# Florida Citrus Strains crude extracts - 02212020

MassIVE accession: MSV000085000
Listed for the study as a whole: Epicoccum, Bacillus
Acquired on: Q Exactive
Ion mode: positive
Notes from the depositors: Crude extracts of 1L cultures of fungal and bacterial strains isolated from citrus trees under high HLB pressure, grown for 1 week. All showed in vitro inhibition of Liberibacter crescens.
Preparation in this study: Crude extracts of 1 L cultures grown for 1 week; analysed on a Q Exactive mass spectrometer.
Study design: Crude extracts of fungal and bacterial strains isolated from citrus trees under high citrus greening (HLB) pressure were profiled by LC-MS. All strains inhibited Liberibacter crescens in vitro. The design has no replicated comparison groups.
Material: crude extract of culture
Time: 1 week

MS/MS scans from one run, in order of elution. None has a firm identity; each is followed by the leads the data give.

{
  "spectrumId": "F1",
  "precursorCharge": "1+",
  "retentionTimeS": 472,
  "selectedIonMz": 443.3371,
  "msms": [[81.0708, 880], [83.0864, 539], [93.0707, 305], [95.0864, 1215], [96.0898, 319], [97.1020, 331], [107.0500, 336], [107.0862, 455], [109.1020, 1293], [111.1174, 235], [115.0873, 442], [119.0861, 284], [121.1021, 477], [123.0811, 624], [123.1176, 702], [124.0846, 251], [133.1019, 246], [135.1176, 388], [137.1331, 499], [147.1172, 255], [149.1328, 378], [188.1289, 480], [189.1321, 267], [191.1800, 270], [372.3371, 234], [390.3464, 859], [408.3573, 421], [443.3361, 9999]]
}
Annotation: Fragments with one fitting formula: 149.1328 C11H17+, 147.1172 C11H15+, 137.1331 C10H17+, 135.1176 C10H15+, 133.1019 C10H13+, 123.1176 C9H15+, 123.0811 C8H11O+, 121.1021 C9H13+, 119.0861 C9H11+, 115.0873 C5H11N2O+, 111.1174 C8H15+, 109.1020 C8H13+, 107.0862 C8H11+, 107.0500 C7H7O+, 97.1020 C7H13+, 95.0864 C7H11+, 93.0707 C7H9+, 83.0864 C6H11+, 81.0708 C6H9+. Formula candidates: C25H47O6+ (score 0.10, explains 76%). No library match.

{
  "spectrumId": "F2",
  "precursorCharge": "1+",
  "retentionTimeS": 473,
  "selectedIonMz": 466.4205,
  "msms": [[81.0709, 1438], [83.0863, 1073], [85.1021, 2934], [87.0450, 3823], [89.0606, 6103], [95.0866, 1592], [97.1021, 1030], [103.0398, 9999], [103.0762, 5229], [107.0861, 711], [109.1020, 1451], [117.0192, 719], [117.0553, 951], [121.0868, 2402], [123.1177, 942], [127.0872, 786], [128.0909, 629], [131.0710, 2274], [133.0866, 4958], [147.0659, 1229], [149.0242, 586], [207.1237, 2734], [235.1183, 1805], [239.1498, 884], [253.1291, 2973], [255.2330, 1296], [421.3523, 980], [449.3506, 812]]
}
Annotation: Fragments with one fitting formula: 147.0659 C6H11O4+, 133.0866 C6H13O3+, 131.0710 C6H11O3+, 127.0872 C6H11N2O+, 123.1177 C9H15+, 121.0868 C5H13O3+, 117.0553 C5H9O3+, 117.0192 C4H5O4+, 109.1020 C8H13+, 107.0861 C8H11+, 103.0762 C5H11O2+, 103.0398 C4H7O3+, 97.1021 C7H13+, 95.0866 C7H11+, 89.0606 C4H9O2+, 87.0450 C4H7O2+, 85.1021 C6H13+, 83.0863 C6H11+, 81.0709 C6H9+. Formula: undetermined. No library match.

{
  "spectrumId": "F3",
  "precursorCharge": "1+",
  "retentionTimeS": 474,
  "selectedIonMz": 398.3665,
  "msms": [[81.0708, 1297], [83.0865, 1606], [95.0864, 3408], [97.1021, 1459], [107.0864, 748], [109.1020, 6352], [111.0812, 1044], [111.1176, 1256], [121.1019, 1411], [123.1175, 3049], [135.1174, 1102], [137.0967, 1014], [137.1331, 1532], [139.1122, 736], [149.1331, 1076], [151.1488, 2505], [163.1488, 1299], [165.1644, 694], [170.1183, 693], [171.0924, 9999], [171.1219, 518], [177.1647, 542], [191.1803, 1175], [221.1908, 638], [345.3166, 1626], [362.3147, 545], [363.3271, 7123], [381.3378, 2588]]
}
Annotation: C24H48NO3+; most likely C24H44O3 as [M+NH4]+. No structure assigned.
Assigned peaks: 81.0708 = C6H9+; 83.0865 = C6H11+; 95.0864 = C7H11+; 97.1021 = C7H13+; 107.0864 = C8H11+; 109.1020 = C8H13+; 111.0812 = C7H11O+; 111.1176 = C8H15+; 121.1019 = C9H13+; 123.1175 = C9H15+; 135.1174 = C10H15+; 137.0967 = C9H13O+; 137.1331 = C10H17+; 139.1122 = C9H15O+; 149.1331 = C11H17+; 151.1488 = C11H19+; 163.1488 = C12H19+; 165.1644 = C12H21+; 170.1183 = C9H16NO2+; 177.1647 = C13H21+; 191.1803 = C14H23+; 345.3166 = C24H41O+ (2 H2O + NH3 lost); 363.3271 = C24H43O2+ (H2O + NH3 lost); 381.3378 = C24H45O3+ (NH3 lost)

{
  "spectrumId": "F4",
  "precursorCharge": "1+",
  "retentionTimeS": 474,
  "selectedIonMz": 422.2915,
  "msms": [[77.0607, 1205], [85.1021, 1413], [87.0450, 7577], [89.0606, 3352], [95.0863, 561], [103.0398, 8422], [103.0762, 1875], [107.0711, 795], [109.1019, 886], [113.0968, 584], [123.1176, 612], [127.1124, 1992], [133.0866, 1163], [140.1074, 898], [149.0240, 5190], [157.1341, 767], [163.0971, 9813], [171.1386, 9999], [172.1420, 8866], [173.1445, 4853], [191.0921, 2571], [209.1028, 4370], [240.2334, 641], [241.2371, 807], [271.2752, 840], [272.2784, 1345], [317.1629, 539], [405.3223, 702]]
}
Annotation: Ion formula probably C24H40NO5+.
Assigned peaks: 77.0607 = C3H9O2+; 85.1021 = C6H13+; 87.0450 = C4H7O2+; 95.0863 = C7H11+; 103.0398 = C4H7O3+; 103.0762 = C5H11O2+; 107.0711 = C4H11O3+; 109.1019 = C8H13+; 113.0968 = C7H13O+; 123.1176 = C9H15+; 127.1124 = C8H15O+; 140.1074 = C8H14NO+; 149.0240 = C8H5O3+; 163.0971 = C7H15O4+; 171.1386 = C10H19O2+; 191.0921 = C8H15O5+; 240.2334 = C15H30NO+

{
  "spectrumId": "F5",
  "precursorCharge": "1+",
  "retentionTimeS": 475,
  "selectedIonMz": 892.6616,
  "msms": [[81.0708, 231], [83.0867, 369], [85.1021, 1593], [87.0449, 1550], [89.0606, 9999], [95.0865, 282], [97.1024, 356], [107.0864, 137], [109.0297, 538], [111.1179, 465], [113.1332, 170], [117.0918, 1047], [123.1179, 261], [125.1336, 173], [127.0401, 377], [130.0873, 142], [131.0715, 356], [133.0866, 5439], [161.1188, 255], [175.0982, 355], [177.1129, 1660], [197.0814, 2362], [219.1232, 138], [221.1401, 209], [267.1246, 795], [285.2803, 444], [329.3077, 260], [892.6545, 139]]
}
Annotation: Tentatively CCCCCCCCCCCCCCOCCOCCOCCOCCOCCOCCOCCOCCOCCOCCOCCOCCOCCOCCOCCO or a related isomer (C44H90O16, [M+NH4]+).
Structure candidates for C44H90O16 [M+NH4]+, most likely first: CCCCCCCCCCCCCCOCCOCCOCCOCCOCCOCCOCCOCCOCCOCCOCCOCCOCCOCCOCCO: 33%; something else: 67%
Assigned peaks: 85.1021 = C6H13+; 87.0449 = C4H7O2+; 89.0606 = C4H9O2+; 109.0297 = C6H5O2+; 111.1179 = C8H15+; 117.0918 = C6H13O2+; 133.0866 = C6H13O3+; 177.1129 = C8H17O4+; 197.0814 = C10H13O4+; 267.1246 = C14H19O5+; 285.2803 = C18H37O2+; 892.6545 = C44H94NO16+ precursor

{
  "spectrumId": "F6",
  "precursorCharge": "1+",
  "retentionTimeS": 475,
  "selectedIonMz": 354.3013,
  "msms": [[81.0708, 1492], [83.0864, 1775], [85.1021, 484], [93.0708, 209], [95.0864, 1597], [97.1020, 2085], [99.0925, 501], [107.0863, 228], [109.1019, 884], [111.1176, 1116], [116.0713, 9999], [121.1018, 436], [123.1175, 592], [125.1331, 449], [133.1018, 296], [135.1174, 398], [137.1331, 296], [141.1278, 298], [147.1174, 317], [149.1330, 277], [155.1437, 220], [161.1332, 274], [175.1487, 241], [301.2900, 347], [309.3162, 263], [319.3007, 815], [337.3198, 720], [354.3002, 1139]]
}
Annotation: Ion formula probably C21H40NO3+. This spectrum alone may not be enough to confirm it.
Assigned peaks: 81.0708 = C6H9+; 83.0864 = C6H11+; 85.1021 = C6H13+; 95.0864 = C7H11+; 97.1020 = C7H13+; 109.1019 = C8H13+; 111.1176 = C8H15+; 121.1018 = C9H13+; 123.1175 = C9H15+; 125.1331 = C9H17+; 354.3002 = C21H40NO3+ precursor

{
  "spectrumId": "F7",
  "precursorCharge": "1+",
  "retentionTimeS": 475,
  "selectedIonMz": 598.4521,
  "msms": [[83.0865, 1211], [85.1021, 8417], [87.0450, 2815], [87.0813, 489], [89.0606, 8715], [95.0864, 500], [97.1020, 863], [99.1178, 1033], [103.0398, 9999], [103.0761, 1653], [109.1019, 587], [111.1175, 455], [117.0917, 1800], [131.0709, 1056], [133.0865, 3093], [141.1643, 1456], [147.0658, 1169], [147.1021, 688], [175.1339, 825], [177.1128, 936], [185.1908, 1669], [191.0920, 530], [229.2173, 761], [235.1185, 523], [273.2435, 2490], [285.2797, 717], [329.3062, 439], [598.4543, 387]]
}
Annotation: Likely CCCCCCCCCCCCCCOCCOCCOCCOCCOCCOCCOCCOCC(=O)O or a close isomer (C30H60O10, [M+NH4]+). Likely class: Carboxylic acids and derivatives.
Structure candidates for C30H60O10 [M+NH4]+, most likely first: CCCCCCCCCCCCCCOCCOCCOCCOCCOCCOCCOCCOCC(=O)O: 71%; something else: 29%
Assigned peaks: 83.0865 = C6H11+; 85.1021 = C6H13+; 87.0450 = C4H7O2+; 87.0813 = C5H11O+; 89.0606 = C4H9O2+; 95.0864 = C7H11+; 97.1020 = C7H13+; 99.1178 = C7H15+; 103.0398 = C4H7O3+; 103.0761 = C5H11O2+; 109.1019 = C8H13+; 111.1175 = C8H15+; 117.0917 = C6H13O2+; 131.0709 = C6H11O3+; 133.0865 = C6H13O3+; 141.1643 = C10H21+; 147.0658 = C6H11O4+; 147.1021 = C7H15O3+; 175.1339 = C9H19O3+; 177.1128 = C8H17O4+; 185.1908 = C12H25O+; 191.0920 = C8H15O5+; 229.2173 = C14H29O2+; 235.1185 = C10H19O6+; 273.2435 = C16H33O3+; 285.2797 = C18H37O2+; 329.3062 = C20H41O3+; 598.4543 = C30H64NO10+ precursor

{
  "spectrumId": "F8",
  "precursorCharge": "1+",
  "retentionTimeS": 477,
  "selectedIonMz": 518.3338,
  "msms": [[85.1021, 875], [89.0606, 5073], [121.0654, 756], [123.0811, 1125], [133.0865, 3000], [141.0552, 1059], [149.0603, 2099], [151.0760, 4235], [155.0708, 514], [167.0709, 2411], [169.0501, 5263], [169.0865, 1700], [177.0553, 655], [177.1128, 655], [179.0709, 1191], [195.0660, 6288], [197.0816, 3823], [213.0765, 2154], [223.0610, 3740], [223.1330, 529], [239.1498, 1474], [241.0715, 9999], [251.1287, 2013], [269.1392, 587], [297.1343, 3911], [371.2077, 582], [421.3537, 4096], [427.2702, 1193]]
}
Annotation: Ion formula probably C26H48NO9+.
Assigned peaks: 85.1021 = C6H13+; 89.0606 = C4H9O2+; 121.0654 = C8H9O+; 123.0811 = C8H11O+; 133.0865 = C6H13O3+; 141.0552 = C7H9O3+; 149.0603 = C9H9O2+; 151.0760 = C9H11O2+; 155.0708 = C8H11O3+; 167.0709 = C9H11O3+; 169.0501 = C8H9O4+; 169.0865 = C9H13O3+; 177.0553 = C10H9O3+; 177.1128 = C8H17O4+; 179.0709 = C10H11O3+; 195.0660 = C10H11O4+; 197.0816 = C10H13O4+; 213.0765 = C10H13O5+; 223.0610 = C11H11O5+; 239.1498 = C10H23O6+; 241.0715 = C11H13O6+; 251.1287 = C14H19O4+; 269.1392 = C14H21O5+; 371.2077 = C19H31O7+; 427.2702 = C23H39O7+ (C3H9NO2 lost)

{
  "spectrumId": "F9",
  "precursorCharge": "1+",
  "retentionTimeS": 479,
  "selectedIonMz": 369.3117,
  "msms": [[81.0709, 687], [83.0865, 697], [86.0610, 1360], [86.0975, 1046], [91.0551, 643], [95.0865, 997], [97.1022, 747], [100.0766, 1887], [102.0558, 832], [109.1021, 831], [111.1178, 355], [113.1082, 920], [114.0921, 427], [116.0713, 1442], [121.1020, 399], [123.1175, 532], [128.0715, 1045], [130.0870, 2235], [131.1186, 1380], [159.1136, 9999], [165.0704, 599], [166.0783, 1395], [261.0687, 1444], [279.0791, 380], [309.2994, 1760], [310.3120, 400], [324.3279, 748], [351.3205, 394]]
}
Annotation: Fragments with one fitting formula: 159.1136 C7H15N2O2+, 131.1186 C6H15N2O+, 130.0870 C6H12NO2+, 128.0715 C6H10NO2+, 123.1175 C9H15+, 116.0713 C5H10NO2+, 113.1082 C6H13N2+, 109.1021 C8H13+, 102.0558 C4H8NO2+, 100.0766 C5H10NO+, 97.1022 C7H13+, 95.0865 C7H11+, 91.0551 C7H7+, 86.0975 C5H12N+, 86.0610 C4H8NO+, 83.0865 C6H11+, 81.0709 C6H9+. Formula candidates: C21H41N2O3+ (score 0.24, explains 85%). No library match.

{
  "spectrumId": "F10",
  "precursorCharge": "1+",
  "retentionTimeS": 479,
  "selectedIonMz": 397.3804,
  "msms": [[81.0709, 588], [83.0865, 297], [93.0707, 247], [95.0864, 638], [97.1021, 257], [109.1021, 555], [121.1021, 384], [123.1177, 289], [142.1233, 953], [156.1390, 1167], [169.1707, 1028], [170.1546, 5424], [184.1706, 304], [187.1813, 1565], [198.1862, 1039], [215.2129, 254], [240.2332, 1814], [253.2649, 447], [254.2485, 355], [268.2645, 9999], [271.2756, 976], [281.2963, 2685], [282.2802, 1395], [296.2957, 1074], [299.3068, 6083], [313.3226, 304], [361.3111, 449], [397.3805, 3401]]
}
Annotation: Ion formula probably C24H49N2O2+.
Assigned peaks: 81.0709 = C6H9+; 95.0864 = C7H11+; 109.1021 = C8H13+; 142.1233 = C8H16NO+; 156.1390 = C9H18NO+; 169.1707 = C10H21N2+; 170.1546 = C10H20NO+; 187.1813 = C10H23N2O+; 198.1862 = C12H24NO+; 240.2332 = C15H30NO+; 253.2649 = C16H33N2+; 268.2645 = C17H34NO+; 271.2756 = C16H35N2O+; 281.2963 = C18H37N2+; 282.2802 = C18H36NO+; 296.2957 = C19H38NO+; 299.3068 = C18H39N2O+ (C6H10O lost); 397.3805 = C24H49N2O2+ precursor

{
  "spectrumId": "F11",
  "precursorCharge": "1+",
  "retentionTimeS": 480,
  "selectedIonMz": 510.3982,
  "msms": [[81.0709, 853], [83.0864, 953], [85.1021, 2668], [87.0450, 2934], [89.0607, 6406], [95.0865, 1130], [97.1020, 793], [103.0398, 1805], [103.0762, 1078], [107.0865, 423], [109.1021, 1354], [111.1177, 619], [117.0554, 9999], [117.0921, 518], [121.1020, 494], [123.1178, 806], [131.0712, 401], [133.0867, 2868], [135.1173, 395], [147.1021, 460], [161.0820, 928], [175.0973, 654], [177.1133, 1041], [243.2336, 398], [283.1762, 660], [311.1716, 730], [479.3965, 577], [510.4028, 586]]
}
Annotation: Fragments with one fitting formula: 161.0820 C7H13O4+, 133.0867 C6H13O3+, 123.1178 C9H15+, 117.0921 C6H13O2+, 117.0554 C5H9O3+, 111.1177 C8H15+, 109.1021 C8H13+, 103.0762 C5H11O2+, 103.0398 C4H7O3+, 97.1020 C7H13+, 95.0865 C7H11+, 89.0607 C4H9O2+, 87.0450 C4H7O2+, 85.1021 C6H13+, 83.0864 C6H11+, 81.0709 C6H9+. Formula: undetermined. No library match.

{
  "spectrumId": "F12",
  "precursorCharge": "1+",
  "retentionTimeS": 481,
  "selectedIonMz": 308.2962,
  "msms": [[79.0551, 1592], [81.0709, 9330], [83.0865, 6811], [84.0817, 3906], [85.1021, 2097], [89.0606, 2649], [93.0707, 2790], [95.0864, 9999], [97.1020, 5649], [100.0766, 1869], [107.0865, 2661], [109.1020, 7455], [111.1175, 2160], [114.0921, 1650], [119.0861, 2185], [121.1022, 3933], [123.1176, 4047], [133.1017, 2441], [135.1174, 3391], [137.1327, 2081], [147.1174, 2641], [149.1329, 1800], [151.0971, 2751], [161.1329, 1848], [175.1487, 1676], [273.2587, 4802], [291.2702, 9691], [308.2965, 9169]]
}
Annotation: C20H38NO+; most likely C20H37NO as [M+H]+. No structure assigned.
Assigned peaks: 79.0551 = C6H7+; 81.0709 = C6H9+; 83.0865 = C6H11+; 84.0817 = C5H10N+; 85.1021 = C6H13+; 93.0707 = C7H9+; 95.0864 = C7H11+; 97.1020 = C7H13+; 100.0766 = C5H10NO+; 107.0865 = C8H11+; 109.1020 = C8H13+; 111.1175 = C8H15+; 114.0921 = C6H12NO+; 119.0861 = C9H11+; 121.1022 = C9H13+; 123.1176 = C9H15+; 133.1017 = C10H13+; 135.1174 = C10H15+; 137.1327 = C10H17+; 147.1174 = C11H15+; 149.1329 = C11H17+; 161.1329 = C12H17+; 273.2587 = C20H33+ (H2O + NH3 lost); 291.2702 = C20H35O+ (NH3 lost); 308.2965 = C20H38NO+ precursor

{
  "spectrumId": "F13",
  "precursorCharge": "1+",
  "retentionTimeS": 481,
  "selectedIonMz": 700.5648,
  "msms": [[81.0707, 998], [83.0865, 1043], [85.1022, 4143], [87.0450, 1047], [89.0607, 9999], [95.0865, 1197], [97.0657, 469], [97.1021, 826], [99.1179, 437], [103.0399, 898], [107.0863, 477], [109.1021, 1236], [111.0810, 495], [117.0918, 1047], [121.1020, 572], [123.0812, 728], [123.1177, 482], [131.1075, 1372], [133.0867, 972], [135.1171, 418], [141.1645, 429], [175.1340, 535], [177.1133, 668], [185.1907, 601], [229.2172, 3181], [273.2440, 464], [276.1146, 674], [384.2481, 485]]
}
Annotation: Fragments with one fitting formula: 133.0867 C6H13O3+, 131.1075 C7H15O2+, 123.0812 C8H11O+, 121.1020 C9H13+, 117.0918 C6H13O2+, 109.1021 C8H13+, 103.0399 C4H7O3+, 97.1021 C7H13+, 95.0865 C7H11+, 89.0607 C4H9O2+, 87.0450 C4H7O2+, 85.1022 C6H13+, 83.0865 C6H11+, 81.0707 C6H9+. Formula candidates: C40H79NO6P+ (score 0.35, explains 100%). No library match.

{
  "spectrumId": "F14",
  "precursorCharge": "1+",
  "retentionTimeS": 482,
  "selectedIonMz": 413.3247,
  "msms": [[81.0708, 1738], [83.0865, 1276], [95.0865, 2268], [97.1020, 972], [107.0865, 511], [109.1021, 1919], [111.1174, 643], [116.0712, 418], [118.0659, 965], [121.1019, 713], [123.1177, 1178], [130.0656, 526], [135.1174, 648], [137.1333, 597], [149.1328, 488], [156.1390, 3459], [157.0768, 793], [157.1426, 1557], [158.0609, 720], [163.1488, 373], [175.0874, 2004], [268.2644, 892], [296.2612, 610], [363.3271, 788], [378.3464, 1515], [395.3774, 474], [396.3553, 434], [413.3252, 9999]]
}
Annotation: Composition C22H46NaO5+; not identified further. This ion alone may not settle the call.

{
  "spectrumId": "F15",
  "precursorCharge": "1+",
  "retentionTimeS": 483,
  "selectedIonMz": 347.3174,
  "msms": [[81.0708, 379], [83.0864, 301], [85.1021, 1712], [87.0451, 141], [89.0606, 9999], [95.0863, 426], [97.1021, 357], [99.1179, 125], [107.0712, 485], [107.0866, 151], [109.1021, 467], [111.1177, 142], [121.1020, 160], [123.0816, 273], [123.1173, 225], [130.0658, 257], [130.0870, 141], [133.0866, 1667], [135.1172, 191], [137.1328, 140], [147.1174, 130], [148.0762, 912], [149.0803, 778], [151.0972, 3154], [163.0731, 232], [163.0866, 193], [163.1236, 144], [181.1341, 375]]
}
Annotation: Tentatively 2-[2-(2-tetradecoxyethoxy)ethoxy]ethanol, CCCCCCCCCCCCCCOCCOCCOCCO or a related isomer (C20H42O4, [M+H]+). Likely class: Organooxygen compounds.
Structure candidates for C20H42O4 [M+H]+, most likely first: 2-[2-(2-tetradecoxyethoxy)ethoxy]ethanol, CCCCCCCCCCCCCCOCCOCCOCCO: 41%; something else: 59%
Assigned peaks: 85.1021 = C6H13+; 95.0863 = C7H11+; 107.0712 = C4H11O3+; 109.1021 = C8H13+; 151.0972 = C6H15O4+

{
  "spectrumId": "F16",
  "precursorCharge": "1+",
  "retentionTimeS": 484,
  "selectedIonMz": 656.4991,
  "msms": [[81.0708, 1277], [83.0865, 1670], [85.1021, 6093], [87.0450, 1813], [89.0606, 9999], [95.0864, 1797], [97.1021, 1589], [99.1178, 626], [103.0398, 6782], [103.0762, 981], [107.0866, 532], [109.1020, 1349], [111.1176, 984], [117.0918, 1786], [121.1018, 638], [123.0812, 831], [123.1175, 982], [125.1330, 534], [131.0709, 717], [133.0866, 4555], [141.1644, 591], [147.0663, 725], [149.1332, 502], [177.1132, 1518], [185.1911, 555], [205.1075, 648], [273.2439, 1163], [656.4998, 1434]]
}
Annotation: Fragments with one fitting formula: 149.1332 C11H17+, 147.0663 C6H11O4+, 141.1644 C10H21+, 133.0866 C6H13O3+, 131.0709 C6H11O3+, 125.1330 C9H17+, 123.1175 C9H15+, 123.0812 C8H11O+, 121.1018 C9H13+, 117.0918 C6H13O2+, 111.1176 C8H15+, 109.1020 C8H13+, 107.0866 C8H11+, 103.0762 C5H11O2+, 103.0398 C4H7O3+, 99.1178 C7H15+, 97.1021 C7H13+, 95.0864 C7H11+, 89.0606 C4H9O2+, 87.0450 C4H7O2+, 85.1021 C6H13+, 83.0865 C6H11+, 81.0708 C6H9+. Formula: undetermined. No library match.

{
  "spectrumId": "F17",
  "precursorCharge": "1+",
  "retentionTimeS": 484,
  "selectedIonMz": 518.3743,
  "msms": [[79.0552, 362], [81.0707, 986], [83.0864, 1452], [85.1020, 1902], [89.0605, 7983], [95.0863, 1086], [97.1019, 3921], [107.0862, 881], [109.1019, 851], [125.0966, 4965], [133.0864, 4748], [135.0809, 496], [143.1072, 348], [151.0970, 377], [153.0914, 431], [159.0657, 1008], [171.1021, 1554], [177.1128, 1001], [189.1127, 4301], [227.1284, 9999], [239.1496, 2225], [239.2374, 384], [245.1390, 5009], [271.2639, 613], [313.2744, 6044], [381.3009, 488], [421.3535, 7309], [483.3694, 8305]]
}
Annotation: Fragments with one fitting formula: 133.0864 C6H13O3+, 125.0966 C8H13O+, 109.1019 C8H13+, 107.0862 C8H11+, 97.1019 C7H13+, 95.0863 C7H11+, 89.0605 C4H9O2+, 85.1020 C6H13+, 83.0864 C6H11+, 81.0707 C6H9+. Formula: undetermined. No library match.

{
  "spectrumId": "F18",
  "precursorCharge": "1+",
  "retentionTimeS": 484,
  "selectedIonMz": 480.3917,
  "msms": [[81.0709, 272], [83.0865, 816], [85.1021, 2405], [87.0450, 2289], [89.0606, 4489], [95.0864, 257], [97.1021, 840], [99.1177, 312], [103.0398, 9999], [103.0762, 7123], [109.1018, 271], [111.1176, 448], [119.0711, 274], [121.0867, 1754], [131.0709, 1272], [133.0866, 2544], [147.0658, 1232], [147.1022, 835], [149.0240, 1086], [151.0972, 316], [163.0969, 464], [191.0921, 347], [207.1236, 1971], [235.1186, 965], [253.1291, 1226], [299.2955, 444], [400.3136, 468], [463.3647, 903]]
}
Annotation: Tentatively CCCCCCCCCCCCCCCOCCOCCOCCOCCOCC(=O)O or a related isomer (C25H50O7, [M+NH4]+).
Structure candidates for C25H50O7 [M+NH4]+, most likely first: CCCCCCCCCCCCCCCOCCOCCOCCOCCOCC(=O)O: 68%; something else: 32%
Assigned peaks: 83.0865 = C6H11+; 85.1021 = C6H13+; 87.0450 = C4H7O2+; 97.1021 = C7H13+; 103.0398 = C4H7O3+; 103.0762 = C5H11O2+; 111.1176 = C8H15+; 121.0867 = C5H13O3+; 131.0709 = C6H11O3+; 147.0658 = C6H11O4+; 147.1022 = C7H15O3+; 163.0969 = C7H15O4+; 207.1236 = C9H19O5+; 235.1186 = C10H19O6+; 253.1291 = C10H21O7+; 299.2955 = C19H39O2+; 463.3647 = C25H51O7+ (NH3 lost)

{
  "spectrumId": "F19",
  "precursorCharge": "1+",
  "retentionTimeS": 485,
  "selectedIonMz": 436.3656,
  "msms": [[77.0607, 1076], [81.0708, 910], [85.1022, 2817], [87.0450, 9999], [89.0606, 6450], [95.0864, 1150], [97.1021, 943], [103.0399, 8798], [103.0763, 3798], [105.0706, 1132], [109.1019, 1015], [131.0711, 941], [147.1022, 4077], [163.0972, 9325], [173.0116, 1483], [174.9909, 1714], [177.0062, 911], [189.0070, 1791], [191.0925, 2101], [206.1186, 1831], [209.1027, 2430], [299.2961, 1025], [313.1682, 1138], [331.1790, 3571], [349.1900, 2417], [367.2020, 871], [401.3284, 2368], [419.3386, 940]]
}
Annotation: C23H50NO6+; most likely C23H46O6 as [M+NH4]+. No structure assigned.
Structure candidates for C23H46O6 [M+NH4]+, most likely first: 2-[2-[2-(2-pentadecoxyethoxy)ethoxy]ethoxy]acetic acid, CCCCCCCCCCCCCCCOCCOCCOCCOCC(=O)O: 44%; something else: 56%
Assigned peaks: 77.0607 = C3H9O2+; 81.0708 = C6H9+; 85.1022 = C6H13+; 87.0450 = C4H7O2+; 95.0864 = C7H11+; 97.1021 = C7H13+; 103.0399 = C4H7O3+; 103.0763 = C5H11O2+; 105.0706 = C8H9+; 109.1019 = C8H13+; 131.0711 = C6H11O3+; 147.1022 = C7H15O3+; 163.0972 = C7H15O4+; 191.0925 = C8H15O5+; 209.1027 = C8H17O6+; 299.2961 = C19H39O2+; 401.3284 = C23H45O5+ (H2O + NH3 lost); 419.3386 = C23H47O6+ (NH3 lost)
